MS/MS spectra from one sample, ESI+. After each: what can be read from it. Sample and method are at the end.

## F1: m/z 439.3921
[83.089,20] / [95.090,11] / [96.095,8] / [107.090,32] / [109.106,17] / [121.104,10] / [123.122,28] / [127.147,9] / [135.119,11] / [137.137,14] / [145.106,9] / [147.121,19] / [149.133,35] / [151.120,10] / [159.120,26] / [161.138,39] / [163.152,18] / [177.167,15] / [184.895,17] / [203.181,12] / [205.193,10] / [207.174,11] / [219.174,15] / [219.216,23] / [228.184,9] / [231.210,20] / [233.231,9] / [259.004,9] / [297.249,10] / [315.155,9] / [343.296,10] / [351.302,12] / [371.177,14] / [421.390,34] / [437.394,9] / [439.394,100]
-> Ion formula probably C31H51O+. Some main peaks are unassigned, so the spectrum may be mixed. It comes off at 8.8 min.

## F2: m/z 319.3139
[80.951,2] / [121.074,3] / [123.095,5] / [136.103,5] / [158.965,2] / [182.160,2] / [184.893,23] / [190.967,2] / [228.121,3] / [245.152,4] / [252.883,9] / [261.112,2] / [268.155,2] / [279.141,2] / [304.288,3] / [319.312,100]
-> Ion formula probably C21H39N2+. A better scan would help confirm this. It comes off at 8.9 min.

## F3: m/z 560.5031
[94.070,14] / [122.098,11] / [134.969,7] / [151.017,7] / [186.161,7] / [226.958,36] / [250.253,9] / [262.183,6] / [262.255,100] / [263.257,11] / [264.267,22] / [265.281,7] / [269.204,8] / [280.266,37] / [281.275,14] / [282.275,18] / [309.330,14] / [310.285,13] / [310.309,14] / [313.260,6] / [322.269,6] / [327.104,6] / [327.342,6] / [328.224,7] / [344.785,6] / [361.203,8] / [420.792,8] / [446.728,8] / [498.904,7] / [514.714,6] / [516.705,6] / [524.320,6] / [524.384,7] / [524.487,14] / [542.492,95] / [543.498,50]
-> Tentatively the lipid Cer 36:4;O2 (C36H65NO3, [M+H]+). A better scan would help confirm this. Confidence 0.69. It comes off at 9.0 min.
Assigned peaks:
- 250.253 C17H32N+
- 262.255 C18H32N+
- 264.267 C18H34N+
- 310.309 C20H40NO+
- 542.492 C36H64NO2+ loss of H2O

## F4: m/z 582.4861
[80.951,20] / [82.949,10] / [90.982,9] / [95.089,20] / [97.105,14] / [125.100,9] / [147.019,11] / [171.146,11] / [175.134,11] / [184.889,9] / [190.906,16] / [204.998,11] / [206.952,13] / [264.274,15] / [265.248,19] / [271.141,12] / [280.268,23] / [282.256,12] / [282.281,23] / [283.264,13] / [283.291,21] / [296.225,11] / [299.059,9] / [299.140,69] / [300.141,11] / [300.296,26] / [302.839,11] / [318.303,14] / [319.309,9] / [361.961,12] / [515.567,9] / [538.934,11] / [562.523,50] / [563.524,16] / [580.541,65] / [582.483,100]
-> Ion formula C36H65NNaO3+; adduct and structure open. This ion alone may not settle the call. Some main peaks are unassigned, so the spectrum may be mixed. It comes off at 9.0 min.

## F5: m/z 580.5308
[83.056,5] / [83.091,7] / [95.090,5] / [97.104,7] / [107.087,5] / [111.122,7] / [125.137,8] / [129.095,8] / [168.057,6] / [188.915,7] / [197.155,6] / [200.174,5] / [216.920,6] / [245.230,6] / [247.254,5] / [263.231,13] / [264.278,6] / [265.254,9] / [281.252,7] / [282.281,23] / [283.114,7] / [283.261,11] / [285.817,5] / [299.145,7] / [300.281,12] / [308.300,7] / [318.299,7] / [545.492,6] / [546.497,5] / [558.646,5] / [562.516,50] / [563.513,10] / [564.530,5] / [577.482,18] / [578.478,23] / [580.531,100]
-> Ion formula probably C36H70NO4+. It comes off at 9.0 min.

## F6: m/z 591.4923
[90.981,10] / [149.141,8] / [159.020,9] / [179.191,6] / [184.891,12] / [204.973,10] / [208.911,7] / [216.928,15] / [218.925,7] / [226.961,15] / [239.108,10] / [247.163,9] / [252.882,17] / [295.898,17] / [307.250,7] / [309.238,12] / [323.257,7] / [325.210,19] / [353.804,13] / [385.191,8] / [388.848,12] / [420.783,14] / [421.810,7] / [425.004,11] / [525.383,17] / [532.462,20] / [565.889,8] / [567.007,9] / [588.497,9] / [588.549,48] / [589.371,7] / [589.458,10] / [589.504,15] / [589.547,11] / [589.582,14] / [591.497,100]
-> Ion formula probably C35H68NaO5+. This ion alone may not settle the call. Some main peaks are unassigned, so the spectrum may be mixed. It comes off at 9.2 min.

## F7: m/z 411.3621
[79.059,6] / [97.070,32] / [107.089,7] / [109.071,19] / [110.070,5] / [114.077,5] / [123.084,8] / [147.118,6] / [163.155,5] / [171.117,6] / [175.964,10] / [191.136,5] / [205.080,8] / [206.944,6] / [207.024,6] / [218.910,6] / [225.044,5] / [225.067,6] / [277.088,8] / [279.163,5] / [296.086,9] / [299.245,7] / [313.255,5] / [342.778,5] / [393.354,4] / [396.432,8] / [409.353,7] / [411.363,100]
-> Ion formula probably C29H47O+. A better scan would help confirm this. It comes off at 9.3 min.

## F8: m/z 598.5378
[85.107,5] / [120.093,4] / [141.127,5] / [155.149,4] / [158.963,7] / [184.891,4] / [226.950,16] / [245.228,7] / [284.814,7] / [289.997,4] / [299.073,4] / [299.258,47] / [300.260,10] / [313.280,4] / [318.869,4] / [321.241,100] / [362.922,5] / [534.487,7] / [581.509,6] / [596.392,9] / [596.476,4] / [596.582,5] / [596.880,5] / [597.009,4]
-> Ion formula probably C36H72NO5+. It comes off at 9.4 min.
Assigned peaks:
- 141.127 C9H17O+
- 245.228 C18H29+
- 299.258 C18H35O3+
- 321.241 C20H33O3+
- 534.487 C34H64NO3+ loss of C2H8O2

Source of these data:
Sample origin: Homo sapiens
MS platform: impact
Method: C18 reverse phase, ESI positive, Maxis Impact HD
Time: day 12
Clinical group: healthy
Material: feces
Extract: ethanol-water (9:1)
Title: Malawi Legume Study
Accession: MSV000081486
